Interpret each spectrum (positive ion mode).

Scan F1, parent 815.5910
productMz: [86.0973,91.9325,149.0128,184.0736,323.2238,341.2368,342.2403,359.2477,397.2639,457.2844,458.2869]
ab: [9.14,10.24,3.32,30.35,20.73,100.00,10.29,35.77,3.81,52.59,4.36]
Ion formula probably C44H84N2O9P+. Another ion of the same compound would help confirm this. It comes off at 415 s.
Annotated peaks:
  184.0736 = C5H15NO4P+
  86.0973 = C5H12N+

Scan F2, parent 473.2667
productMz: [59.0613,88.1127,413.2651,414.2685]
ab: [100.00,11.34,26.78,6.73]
Fragments with one fitting formula: 88.1127 C5H14N+, 59.0613 C2H7N2+. It comes off at 426 s.

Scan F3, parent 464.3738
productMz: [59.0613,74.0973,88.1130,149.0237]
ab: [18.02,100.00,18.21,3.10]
Ion formula probably C28H50NO4+. This scan alone may not settle the call. It comes off at 401 s.
Annotated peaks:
  88.1130 = C5H14N+
  74.0973 = C4H12N+

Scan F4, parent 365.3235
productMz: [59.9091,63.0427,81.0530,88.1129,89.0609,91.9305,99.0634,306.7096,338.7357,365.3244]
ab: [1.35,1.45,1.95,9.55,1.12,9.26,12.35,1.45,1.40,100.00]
Fragments with one fitting formula: 89.0609 C4H9O2+, 88.1129 C5H14N+. It comes off at 413 s.

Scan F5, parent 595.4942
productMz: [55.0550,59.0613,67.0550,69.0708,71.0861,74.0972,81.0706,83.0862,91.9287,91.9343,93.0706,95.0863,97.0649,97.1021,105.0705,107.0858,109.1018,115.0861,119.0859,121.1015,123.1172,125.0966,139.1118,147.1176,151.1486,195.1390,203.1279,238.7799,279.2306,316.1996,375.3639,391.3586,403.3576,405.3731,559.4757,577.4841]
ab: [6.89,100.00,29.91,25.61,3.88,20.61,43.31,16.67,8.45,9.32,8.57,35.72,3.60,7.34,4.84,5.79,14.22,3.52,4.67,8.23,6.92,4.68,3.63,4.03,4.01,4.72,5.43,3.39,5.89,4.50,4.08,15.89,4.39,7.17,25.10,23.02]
Ion formula probably C36H67O6+. It comes off at 414 s.
Annotated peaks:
  577.4841 = C36H65O5+ (H2O lost)
  559.4757 = C36H63O4+ (2 H2O lost)
  405.3731 = C27H49O2+
  403.3576 = C27H47O2+
  391.3586 = C26H47O2+
  375.3639 = C26H47O+
  203.1279 = C10H19O4+
  195.1390 = C12H19O2+
  151.1486 = C11H19+
  147.1176 = C11H15+
  125.0966 = C8H13O+
  123.1172 = C9H15+
  121.1015 = C9H13+
  119.0859 = C9H11+
  109.1018 = C8H13+
  107.0858 = C8H11+
  105.0705 = C8H9+
  97.1021 = C7H13+
  95.0863 = C7H11+
  93.0706 = C7H9+
  83.0862 = C6H11+
  81.0706 = C6H9+
  69.0708 = C5H9+
  67.0550 = C5H7+
  55.0550 = C4H7+

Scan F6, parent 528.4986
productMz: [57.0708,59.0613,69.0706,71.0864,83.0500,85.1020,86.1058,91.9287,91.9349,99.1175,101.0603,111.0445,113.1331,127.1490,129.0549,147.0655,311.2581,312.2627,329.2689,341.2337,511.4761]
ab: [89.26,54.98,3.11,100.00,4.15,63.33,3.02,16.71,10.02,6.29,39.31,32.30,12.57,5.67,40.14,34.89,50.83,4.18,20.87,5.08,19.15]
C32H66NO4+; most likely C32H62O4 as [M+NH4]+. No structure assigned. It comes off at 405 s.
Candidates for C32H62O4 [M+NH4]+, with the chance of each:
  bis(11-methyldodecyl) hexanedioate, CC(C)CCCCCCCCCCOC(=O)CCCCC(=O)OCCCCCCCCCCC(C)C: 16%
  ditridecyl hexanedioate, CCCCCCCCCCCCCOC(=O)CCCCC(=O)OCCCCCCCCCCCCC: 12%
  something else: 72%
Annotated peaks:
  511.4761 = C32H63O4+ (NH3 lost)
  329.2689 = C19H37O4+
  147.0655 = C6H11O4+
  129.0549 = C6H9O3+
  127.1490 = C9H19+
  113.1331 = C8H17+
  111.0445 = C6H7O2+
  101.0603 = C5H9O2+
  99.1175 = C7H15+
  85.1020 = C6H13+
  83.0500 = C5H7O+
  71.0864 = C5H11+
  57.0708 = C4H9+

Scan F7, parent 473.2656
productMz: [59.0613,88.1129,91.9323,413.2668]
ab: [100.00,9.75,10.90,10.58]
Candidate ion formulas, none certain: C26H37N2O6+ 0.13. Fragments with one fitting formula: 88.1129 C5H14N+, 59.0613 C2H7N2+. It comes off at 417 s.

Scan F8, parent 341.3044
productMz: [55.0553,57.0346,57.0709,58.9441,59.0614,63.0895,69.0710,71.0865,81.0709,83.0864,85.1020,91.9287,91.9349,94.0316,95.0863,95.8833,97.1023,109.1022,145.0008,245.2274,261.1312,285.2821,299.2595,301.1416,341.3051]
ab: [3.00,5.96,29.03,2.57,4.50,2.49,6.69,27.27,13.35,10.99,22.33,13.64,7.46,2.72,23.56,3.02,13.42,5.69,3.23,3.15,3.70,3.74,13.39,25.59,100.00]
Ion formula probably C21H41O3+. Possibly formed in the source. It comes off at 415 s.
Annotated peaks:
  341.3051 = C21H41O3+ precursor
  299.2595 = C18H35O3+ (C3H6 lost)
  285.2821 = C18H37O2+ (C3H4O lost)
  245.2274 = C18H29+ (C3H12O3 lost)
  109.1022 = C8H13+
  97.1023 = C7H13+
  95.0863 = C7H11+
  85.1020 = C6H13+
  83.0864 = C6H11+
  81.0709 = C6H9+
  71.0865 = C5H11+
  69.0710 = C5H9+
  57.0709 = C4H9+
  57.0346 = C3H5O+
  55.0553 = C4H7+

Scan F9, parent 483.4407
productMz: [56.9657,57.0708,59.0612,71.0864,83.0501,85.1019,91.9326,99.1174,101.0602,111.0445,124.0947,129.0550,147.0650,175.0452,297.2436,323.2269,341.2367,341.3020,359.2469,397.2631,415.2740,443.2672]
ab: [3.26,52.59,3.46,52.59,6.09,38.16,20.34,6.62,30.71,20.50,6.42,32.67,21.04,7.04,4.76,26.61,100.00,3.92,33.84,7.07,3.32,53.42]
C30H59O4+; most likely C30H58O4 as [M+H]+. No structure assigned. It comes off at 409 s.
Candidates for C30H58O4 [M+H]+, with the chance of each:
  bis(10-methylundecyl) hexanedioate, CC(C)CCCCCCCCCOC(=O)CCCCC(=O)OCCCCCCCCCC(C)C: 17%
  didodecyl hexanedioate, CCCCCCCCCCCCOC(=O)CCCCC(=O)OCCCCCCCCCCCC: 15%
  bis(2-ethyldecyl) hexanedioate, CCCCCCCCC(CC)COC(=O)CCCCC(=O)OCC(CC)CCCCCCCC: 5%
  bis(2-butyloctyl) hexanedioate, CCCCCCC(CCCC)COC(=O)CCCCC(=O)OCC(CCCC)CCCCCC: 4%
  something else: 59%
Annotated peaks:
  297.2436 = C18H33O3+
  147.0650 = C6H11O4+
  129.0550 = C6H9O3+
  111.0445 = C6H7O2+
  101.0602 = C5H9O2+
  99.1174 = C7H15+
  85.1019 = C6H13+
  83.0501 = C5H7O+
  71.0864 = C5H11+
  57.0708 = C4H9+

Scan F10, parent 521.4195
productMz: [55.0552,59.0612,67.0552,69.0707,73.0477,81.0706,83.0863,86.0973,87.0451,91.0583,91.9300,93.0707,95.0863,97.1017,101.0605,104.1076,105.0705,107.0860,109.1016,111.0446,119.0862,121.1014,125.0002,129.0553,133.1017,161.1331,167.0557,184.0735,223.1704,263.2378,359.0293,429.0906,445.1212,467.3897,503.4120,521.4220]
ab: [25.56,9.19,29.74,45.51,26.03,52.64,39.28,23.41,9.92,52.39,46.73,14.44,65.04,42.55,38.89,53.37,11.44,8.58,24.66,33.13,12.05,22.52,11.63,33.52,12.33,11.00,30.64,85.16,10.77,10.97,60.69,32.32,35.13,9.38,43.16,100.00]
Precursor loses H2O to 503.4120, 3 H2O to 467.3897. Fragments with one fitting formula: 161.1331 C12H17+, 133.1017 C10H13+, 119.0862 C9H11+, 109.1016 C8H13+, 107.0860 C8H11+, 105.0705 C8H9+, 104.1076 C5H14NO+, 97.1017 C7H13+, 95.0863 C7H11+, 93.0707 C7H9+, 87.0451 C4H7O2+, 86.0973 C5H12N+, 83.0863 C6H11+, 81.0706 C6H9+, 69.0707 C5H9+, 67.0552 C5H7+, 59.0612 C2H7N2+, 55.0552 C4H7+. Often a marker: 104.1076 (choline); isomers are possible. It comes off at 404 s.

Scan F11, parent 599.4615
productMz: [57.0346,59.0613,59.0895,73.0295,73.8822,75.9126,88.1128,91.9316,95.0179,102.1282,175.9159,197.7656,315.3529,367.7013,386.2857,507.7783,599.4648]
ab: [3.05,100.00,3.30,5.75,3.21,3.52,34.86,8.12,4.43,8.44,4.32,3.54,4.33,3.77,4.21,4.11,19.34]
Fragments with one fitting formula: 102.1282 C6H16N+, 88.1128 C5H14N+, 73.0295 C3H5O2+, 59.0613 C2H7N2+. It comes off at 418 s.

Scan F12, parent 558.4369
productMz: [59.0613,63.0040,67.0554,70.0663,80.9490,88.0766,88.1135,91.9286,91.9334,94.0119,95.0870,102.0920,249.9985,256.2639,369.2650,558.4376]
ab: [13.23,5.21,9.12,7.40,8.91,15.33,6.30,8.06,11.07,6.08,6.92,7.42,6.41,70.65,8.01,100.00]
Candidate ion formulas, none certain: C31H60NO7+ 0.54. Assuming C31H60NO7+: peaks explained: 369.2650 C21H37O5+, 256.2639 C16H34NO+, 102.0920 C5H12NO+, 95.0870 C7H11+, 88.1135 C5H14N+, 88.0766 C4H10NO+, 70.0663 C4H8N+, 67.0554 C5H7+. It comes off at 424 s.

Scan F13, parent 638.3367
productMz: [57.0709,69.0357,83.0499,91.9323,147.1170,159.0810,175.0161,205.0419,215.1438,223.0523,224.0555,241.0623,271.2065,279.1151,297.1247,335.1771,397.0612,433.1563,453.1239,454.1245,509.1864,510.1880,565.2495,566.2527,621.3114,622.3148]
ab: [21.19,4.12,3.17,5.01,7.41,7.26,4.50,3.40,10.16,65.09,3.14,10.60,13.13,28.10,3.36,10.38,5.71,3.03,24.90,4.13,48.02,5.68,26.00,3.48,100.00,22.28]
[M+NH4]+ of C33H50O7P2; best candidate, uncertain: CC(C)(C)c1ccc(OP2OCC3(CO2)COP(=O)(Oc2ccc(C(C)(C)C)cc2C(C)(C)C)OC3)c(C(C)(C)C)c1. It comes off at 420 s.
Candidates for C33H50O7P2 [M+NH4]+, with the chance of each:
  CC(C)(C)c1ccc(OP2OCC3(CO2)COP(=O)(Oc2ccc(C(C)(C)C)cc2C(C)(C)C)OC3)c(C(C)(C)C)c1: 55%
  something else: 45%
Annotated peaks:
  621.3114 = C33H51O7P2+ (NH3 lost)
  565.2495 = C29H43O7P2+ (C4H11N lost)
  509.1864 = C25H35O7P2+
  453.1239 = C21H27O7P2+
  397.0612 = C17H19O7P2+
  271.2065 = C19H27O+
  241.0623 = C11H14O4P+
  215.1438 = C15H19O+
  175.0161 = C6H8O4P+
  159.0810 = C11H11O+
  147.1170 = C11H15+
  57.0709 = C4H9+

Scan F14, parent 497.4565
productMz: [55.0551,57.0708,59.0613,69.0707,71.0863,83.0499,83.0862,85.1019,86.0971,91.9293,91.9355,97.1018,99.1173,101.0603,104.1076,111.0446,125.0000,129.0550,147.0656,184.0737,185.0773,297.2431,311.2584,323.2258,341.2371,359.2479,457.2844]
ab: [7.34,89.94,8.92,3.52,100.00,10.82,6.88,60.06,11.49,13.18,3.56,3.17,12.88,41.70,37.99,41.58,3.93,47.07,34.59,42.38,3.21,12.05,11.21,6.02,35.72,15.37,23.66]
Fragments with one fitting formula: 104.1076 C5H14NO+, 99.1173 C7H15+, 86.0971 C5H12N+, 85.1019 C6H13+, 83.0862 C6H11+, 71.0863 C5H11+, 59.0613 C2H7N2+, 57.0708 C4H9+, 55.0551 C4H7+. Often a marker: 104.1076 (choline); isomers are possible. It comes off at 403 s.

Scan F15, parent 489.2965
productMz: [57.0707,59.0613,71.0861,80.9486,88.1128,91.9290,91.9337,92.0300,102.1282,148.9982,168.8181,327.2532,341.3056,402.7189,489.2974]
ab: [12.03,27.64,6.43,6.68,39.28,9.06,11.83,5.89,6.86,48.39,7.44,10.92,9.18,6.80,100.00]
C23H47NaO7P+; most likely C23H47O7P as [M+Na]+. No structure assigned. It comes off at 398 s.

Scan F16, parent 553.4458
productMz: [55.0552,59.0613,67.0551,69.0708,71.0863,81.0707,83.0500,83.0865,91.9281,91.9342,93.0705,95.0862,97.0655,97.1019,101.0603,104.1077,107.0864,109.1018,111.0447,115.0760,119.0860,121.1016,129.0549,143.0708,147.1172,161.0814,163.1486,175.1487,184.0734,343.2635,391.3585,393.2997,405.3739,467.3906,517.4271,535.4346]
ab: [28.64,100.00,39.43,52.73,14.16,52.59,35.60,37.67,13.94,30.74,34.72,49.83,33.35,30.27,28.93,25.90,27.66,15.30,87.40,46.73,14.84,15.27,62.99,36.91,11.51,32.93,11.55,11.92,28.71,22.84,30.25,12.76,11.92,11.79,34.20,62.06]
Precursor loses H2O to 535.4346, 2 H2O to 517.4271. Fragments with one fitting formula: 121.1016 C9H13+, 119.0860 C9H11+, 109.1018 C8H13+, 107.0864 C8H11+, 104.1077 C5H14NO+, 97.1019 C7H13+, 95.0862 C7H11+, 93.0705 C7H9+, 83.0865 C6H11+, 81.0707 C6H9+, 71.0863 C5H11+, 69.0708 C5H9+, 67.0551 C5H7+, 59.0613 C2H7N2+, 55.0552 C4H7+. Often a marker: 104.1077 (choline); isomers are possible. It comes off at 417 s.

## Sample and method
Organism or sample type: Homo sapiens
Mass spectrometer: Q-Exactive
Preparation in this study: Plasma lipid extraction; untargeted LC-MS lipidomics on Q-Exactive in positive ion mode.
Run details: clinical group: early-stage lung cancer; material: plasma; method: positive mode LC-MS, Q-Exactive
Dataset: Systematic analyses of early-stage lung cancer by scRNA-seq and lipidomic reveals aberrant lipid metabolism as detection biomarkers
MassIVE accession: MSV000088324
